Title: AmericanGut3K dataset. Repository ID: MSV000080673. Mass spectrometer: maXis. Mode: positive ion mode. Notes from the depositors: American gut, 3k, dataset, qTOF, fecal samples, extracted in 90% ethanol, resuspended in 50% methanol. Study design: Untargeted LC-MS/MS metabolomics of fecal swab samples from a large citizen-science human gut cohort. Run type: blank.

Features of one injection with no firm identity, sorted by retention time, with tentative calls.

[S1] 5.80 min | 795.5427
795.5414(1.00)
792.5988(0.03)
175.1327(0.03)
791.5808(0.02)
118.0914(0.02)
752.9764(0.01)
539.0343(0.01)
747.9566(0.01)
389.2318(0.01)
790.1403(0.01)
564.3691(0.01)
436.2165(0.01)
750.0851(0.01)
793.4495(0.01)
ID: Ion formula probably C39H80NaO14+. This ion alone may not settle the call.

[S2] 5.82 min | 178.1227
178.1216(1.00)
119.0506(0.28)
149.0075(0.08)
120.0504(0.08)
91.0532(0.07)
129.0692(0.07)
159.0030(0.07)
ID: The ion is C11H16NO+. A better scan would help confirm this.

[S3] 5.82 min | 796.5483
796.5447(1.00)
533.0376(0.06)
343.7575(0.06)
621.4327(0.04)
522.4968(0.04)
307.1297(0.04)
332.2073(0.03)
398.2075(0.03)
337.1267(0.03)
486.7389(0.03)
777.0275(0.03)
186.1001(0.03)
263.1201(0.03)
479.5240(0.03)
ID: Ion formula probably C42H80NNaO9P+. This ion alone may not settle the call.

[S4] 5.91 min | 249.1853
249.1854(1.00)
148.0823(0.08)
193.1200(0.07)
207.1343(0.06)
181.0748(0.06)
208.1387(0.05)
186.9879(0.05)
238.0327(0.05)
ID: The ion is C16H25O2+. A better scan would help confirm this.

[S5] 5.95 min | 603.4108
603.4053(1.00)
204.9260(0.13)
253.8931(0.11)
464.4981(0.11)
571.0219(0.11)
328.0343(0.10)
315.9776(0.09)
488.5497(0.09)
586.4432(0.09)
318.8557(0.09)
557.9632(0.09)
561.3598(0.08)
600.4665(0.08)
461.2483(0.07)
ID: Ion formula probably C30H60NaO10+. This ion alone may not settle the call.

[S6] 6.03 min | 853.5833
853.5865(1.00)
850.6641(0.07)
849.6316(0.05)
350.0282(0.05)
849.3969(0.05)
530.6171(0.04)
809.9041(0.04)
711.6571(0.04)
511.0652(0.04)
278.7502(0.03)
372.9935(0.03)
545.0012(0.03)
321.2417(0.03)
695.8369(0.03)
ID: Ion formula probably C42H86NaO15+. This ion alone may not settle the call.

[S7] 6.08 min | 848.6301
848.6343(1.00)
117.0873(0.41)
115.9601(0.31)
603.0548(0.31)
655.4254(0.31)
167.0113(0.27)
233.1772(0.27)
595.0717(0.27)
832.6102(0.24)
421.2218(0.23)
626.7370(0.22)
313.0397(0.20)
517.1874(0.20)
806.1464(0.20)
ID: Ion formula probably C42H90NO15+. A better scan would help confirm this. Some main peaks are unassigned, so the spectrum may be mixed.

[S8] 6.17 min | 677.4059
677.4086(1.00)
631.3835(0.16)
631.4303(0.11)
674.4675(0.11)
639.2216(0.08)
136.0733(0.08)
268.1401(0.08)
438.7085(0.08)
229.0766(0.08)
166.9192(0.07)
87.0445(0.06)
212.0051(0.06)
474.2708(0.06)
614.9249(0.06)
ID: Ion formula probably C34H61O13+. A better scan would help confirm this.

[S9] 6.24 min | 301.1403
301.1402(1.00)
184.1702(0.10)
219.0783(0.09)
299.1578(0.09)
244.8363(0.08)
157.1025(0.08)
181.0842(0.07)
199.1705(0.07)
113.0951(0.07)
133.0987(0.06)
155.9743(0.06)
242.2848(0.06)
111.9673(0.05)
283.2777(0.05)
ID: Ion formula probably C16H22NaO4+. A better scan would help confirm this.

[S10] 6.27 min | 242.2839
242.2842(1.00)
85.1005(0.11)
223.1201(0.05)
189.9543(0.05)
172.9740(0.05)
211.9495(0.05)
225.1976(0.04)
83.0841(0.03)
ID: The ion is C16H36N+.

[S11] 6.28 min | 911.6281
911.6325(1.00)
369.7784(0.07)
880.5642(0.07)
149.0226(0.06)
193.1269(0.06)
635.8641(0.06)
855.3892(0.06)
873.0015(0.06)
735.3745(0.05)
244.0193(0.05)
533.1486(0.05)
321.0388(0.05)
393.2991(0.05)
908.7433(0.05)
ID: The ion is C45H92NaO16+. This ion alone may not settle the call.

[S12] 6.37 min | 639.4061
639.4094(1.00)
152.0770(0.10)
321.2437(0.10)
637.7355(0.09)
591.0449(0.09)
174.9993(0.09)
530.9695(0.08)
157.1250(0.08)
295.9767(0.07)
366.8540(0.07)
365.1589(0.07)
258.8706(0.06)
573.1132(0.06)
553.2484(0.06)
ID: Ion formula probably C33H60NaO10+. A better scan would help confirm this.

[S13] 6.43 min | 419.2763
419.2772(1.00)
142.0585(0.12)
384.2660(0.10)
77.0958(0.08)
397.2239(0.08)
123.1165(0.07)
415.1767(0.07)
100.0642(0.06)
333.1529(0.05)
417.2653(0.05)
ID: Ion formula probably C25H39O5+. A better scan would help confirm this.

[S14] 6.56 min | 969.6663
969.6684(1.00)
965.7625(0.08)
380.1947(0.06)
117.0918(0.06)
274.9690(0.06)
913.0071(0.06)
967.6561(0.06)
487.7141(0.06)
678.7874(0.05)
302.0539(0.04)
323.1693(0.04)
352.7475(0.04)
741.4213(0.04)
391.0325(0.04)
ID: Ion formula probably C48H98NaO17+. This ion alone may not settle the call.

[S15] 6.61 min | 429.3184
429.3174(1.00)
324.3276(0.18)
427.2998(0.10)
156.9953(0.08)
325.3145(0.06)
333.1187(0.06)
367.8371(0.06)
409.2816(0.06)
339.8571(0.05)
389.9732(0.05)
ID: Ion formula probably C24H45O6+. A better scan would help confirm this.
